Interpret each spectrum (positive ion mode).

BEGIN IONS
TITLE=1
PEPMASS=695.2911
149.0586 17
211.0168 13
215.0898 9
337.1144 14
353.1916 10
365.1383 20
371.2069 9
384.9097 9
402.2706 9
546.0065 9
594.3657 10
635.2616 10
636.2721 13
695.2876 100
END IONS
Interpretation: Tentative composition C32H48NaO15+. This scan alone may not settle the call. Confidence 0.78. Retention time: 4.8 min.
Assigned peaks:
  149.0586 C9H9O2+
  215.0898 C8H16NaO5+
  337.1144 C13H21O10+
  365.1383 C22H21O5+
  371.2069 C19H31O7+
  636.2721 C30H45NaO13+•
  695.2876 C32H48NaO15+ precursor

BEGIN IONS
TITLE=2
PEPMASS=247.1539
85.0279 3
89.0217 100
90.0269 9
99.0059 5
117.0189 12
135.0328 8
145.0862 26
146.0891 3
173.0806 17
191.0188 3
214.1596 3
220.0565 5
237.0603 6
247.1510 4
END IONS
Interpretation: Tentative composition C12H23O5+. This scan alone may not settle the call. Some main peaks are unassigned, so the spectrum may be mixed. Retention time: 4.7 min.

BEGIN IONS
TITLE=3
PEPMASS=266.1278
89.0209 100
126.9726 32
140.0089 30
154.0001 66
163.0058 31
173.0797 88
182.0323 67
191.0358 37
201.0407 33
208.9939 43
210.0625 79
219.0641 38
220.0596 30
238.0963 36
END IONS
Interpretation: Losses from the precursor: C2H4 to 238.0963. Retention time: 4.7 min.

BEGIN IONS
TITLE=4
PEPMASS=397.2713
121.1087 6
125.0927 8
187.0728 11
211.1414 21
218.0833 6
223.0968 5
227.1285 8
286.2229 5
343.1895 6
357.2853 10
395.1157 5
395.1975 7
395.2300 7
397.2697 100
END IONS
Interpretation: Tentative composition C24H38NaO3+. This scan alone may not settle the call. Retention time: 4.5 min.

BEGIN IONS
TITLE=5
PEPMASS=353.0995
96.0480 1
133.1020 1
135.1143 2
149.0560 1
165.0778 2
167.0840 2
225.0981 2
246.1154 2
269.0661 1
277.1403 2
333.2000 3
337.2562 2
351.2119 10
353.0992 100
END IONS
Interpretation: Tentative composition C18H18NaO6+. This scan alone may not settle the call. Retention time: 4.4 min.

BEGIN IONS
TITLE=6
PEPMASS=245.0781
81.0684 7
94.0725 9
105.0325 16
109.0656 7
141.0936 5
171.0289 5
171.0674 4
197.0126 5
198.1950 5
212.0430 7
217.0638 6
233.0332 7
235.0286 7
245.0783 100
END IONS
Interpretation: Tentative composition C12H14NaO4+. This scan alone may not settle the call. Retention time: 4.5 min.

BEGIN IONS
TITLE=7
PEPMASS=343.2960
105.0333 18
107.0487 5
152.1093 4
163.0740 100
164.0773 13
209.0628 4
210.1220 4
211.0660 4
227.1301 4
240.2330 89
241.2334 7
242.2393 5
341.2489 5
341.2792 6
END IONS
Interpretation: Tentative composition C19H39N2O3+. This scan alone may not settle the call. Retention time: 4.5 min.

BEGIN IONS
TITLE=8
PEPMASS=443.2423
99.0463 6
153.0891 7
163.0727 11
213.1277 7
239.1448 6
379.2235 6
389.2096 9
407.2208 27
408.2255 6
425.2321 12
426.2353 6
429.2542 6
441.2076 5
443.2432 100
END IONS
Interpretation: Composition C26H35O6+; not identified further. Retention time: 4.4 min.

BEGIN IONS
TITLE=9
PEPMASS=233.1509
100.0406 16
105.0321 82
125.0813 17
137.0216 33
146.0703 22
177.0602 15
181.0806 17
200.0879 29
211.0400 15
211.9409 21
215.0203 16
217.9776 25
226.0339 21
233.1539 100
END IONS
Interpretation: Low-mass fragments fit 146.0703 C8H8N3+, 125.0813 C5H9N4+. Retention time: 4.6 min.

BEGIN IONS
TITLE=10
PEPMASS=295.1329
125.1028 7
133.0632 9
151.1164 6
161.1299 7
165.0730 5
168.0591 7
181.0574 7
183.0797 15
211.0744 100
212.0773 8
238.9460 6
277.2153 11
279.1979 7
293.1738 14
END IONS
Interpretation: Tentative composition C19H19O3+. Confidence 0.84. Retention time: 4.4 min.
Assigned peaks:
  183.0797 C13H11O+
  211.0744 C14H11O2+ (C5H8O lost)

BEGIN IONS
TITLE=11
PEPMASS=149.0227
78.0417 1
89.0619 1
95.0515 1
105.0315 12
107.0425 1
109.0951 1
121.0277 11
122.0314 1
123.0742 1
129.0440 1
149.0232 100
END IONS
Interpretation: Composition C8H5O3+; not identified further. This scan alone may not settle the call. Retention time: 4.5 min.

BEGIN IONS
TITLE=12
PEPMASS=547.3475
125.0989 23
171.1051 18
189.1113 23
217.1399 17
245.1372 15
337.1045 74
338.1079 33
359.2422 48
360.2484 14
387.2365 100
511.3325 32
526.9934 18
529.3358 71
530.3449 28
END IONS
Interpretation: Tentative composition C28H51O10+. Retention time: 4.9 min.
Assigned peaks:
  189.1113 C9H17O4+
  245.1372 C12H21O5+
  359.2422 C19H35O6+
  387.2365 C20H35O7+
  529.3358 C28H49O9+ (H2O lost)
  530.3449 C28H50O9+•

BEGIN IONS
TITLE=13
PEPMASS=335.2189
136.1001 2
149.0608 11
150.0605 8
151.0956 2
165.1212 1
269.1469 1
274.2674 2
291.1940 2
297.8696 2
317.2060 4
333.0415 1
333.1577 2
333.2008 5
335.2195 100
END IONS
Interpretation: Tentative composition C18H32NaO4+. This scan alone may not settle the call. Retention time: 4.7 min.

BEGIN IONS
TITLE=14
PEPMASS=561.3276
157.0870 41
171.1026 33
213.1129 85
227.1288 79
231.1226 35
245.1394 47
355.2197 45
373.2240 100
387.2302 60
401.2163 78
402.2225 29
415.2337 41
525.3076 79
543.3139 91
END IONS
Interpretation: Composition C28H49O11+; not identified further. Retention time: 4.8 min.

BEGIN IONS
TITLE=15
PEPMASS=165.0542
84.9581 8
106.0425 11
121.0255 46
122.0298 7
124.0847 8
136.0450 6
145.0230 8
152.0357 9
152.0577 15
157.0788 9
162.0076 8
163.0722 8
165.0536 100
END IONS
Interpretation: Composition C9H9O3+; not identified further. This scan alone may not settle the call. Retention time: 4.4 min.

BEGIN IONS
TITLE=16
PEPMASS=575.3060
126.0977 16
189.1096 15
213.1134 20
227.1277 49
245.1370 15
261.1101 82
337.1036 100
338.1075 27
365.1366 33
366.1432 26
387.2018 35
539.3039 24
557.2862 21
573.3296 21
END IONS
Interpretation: Tentative composition C28H47O12+. This scan alone may not settle the call. Retention time: 4.7 min.

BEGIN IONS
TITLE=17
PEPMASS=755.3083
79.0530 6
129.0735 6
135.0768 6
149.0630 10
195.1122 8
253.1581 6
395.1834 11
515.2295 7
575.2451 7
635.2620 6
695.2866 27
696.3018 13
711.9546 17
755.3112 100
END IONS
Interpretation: Composition C34H52NaO17+; not identified further. This scan alone may not settle the call. Retention time: 4.8 min.

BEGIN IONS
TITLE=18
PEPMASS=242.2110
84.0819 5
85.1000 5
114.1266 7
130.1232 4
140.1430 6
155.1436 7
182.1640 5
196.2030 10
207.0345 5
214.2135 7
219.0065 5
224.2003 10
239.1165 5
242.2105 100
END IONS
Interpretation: C14H28NO2+; most likely C14H27NO2 as [M+H]+. No structure assigned. Retention time: 4.8 min.

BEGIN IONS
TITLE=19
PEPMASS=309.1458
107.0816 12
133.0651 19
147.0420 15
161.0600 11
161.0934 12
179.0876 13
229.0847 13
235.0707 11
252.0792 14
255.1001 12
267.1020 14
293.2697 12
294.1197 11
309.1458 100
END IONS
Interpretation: Tentative composition C15H21N2O5+. The call may need more than this one scan. Retention time: 4.7 min.

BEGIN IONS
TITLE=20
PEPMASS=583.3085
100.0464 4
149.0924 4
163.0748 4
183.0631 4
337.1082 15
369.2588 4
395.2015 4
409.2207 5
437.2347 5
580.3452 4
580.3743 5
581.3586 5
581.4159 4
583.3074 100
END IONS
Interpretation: Tentative composition C28H48NaO11+. Another ion of the same compound would help confirm this. Retention time: 4.8 min.

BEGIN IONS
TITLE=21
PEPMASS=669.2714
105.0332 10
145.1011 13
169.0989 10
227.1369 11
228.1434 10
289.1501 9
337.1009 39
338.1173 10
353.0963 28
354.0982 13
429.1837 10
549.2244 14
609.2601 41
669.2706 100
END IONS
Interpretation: Tentative composition C30H46NaO15+. This scan alone may not settle the call. Retention time: 4.6 min.

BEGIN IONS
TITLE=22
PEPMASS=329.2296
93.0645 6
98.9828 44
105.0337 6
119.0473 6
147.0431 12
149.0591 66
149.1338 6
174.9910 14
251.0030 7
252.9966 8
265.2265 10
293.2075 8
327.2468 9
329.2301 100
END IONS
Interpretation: Losses from the precursor: 2 H2O to 293.2075. Retention time: 4.8 min.

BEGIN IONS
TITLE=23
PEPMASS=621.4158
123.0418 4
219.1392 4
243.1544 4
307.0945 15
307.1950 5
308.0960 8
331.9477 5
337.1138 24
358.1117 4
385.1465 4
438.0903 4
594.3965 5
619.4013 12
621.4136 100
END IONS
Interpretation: Tentative composition C30H62NaO11+. Another ion of the same compound would help confirm this. Retention time: 4.9 min.

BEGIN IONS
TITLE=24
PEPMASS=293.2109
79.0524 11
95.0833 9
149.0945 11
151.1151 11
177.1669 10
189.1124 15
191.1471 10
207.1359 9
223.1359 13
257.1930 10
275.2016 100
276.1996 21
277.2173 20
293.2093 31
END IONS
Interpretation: Composition C18H29O3+; not identified further. Retention time: 4.7 min.

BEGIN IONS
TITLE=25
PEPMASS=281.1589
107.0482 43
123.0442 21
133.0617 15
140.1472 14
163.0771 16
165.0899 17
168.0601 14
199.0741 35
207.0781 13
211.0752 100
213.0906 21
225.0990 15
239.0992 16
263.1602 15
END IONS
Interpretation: Low-mass fragments fit 123.0442 C7H7O2+. Retention time: 4.4 min.

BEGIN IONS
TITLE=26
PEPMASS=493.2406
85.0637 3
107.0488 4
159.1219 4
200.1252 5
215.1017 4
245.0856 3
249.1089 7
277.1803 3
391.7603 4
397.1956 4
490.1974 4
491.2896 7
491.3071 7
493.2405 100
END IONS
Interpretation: Tentative composition C24H38NaO9+. Another ion of the same compound would help confirm this. Retention time: 4.6 min.

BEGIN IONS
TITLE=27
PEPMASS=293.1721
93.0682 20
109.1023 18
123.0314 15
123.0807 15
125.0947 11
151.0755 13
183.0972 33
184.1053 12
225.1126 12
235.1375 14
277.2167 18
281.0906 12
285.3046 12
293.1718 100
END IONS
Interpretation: Tentative composition C15H26NaO4+. This scan alone may not settle the call. Retention time: 4.6 min.

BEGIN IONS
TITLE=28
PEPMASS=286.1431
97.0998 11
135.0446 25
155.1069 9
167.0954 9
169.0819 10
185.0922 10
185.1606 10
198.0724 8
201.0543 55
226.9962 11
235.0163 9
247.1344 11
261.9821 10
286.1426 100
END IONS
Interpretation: Tentatively Piperine, O=C(C=CC=Cc1ccc2c(c1)OCO2)N1CCCCC1 (C17H19NO3, [M+H]+). Retention time: 4.8 min.

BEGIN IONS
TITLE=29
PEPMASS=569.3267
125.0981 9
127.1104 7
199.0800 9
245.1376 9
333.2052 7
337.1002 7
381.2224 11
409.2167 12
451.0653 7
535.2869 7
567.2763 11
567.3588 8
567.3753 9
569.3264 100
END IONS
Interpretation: Tentative composition C28H50NaO10+. Another ion of the same compound would help confirm this. Retention time: 4.9 min.

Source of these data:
Organism: Homo sapiens
Instrument: maXis
Material: feces
Study: Danone fermentation study
Accession: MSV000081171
